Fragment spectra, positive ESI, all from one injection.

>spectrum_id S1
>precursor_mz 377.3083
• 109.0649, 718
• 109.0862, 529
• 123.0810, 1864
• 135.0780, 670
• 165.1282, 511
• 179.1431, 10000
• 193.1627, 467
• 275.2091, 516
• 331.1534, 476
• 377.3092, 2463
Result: Ranked ion formulas (unconfirmed): C24H41O3+ 0.57. Assuming C24H41O3+: fragment formulas: 179.1431 C12H19O+, 165.1282 C11H17O+, 123.0810 C8H11O+, 109.0649 C7H9O+. RT 709 s.

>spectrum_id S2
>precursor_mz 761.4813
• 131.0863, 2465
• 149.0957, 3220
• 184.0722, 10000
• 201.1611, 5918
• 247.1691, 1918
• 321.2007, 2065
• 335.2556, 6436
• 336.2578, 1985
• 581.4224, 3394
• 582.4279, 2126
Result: By mass alone: 131.0863 C10H11+. RT 713 s.

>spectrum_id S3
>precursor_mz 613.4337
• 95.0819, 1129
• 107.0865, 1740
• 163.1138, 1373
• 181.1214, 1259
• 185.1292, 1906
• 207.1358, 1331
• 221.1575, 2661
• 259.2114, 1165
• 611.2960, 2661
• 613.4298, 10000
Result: By mass alone: 107.0865 C8H11+. RT 714 s.

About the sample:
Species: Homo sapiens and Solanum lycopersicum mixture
MS platform: maXis
Sample metadata: material: mixture of human serum (NIST SRM 1950), human fecal extracts and tomato seedling extract; serum percent: 25; extract: 70/30 methanol/water, SPE Oasis HLB
Study: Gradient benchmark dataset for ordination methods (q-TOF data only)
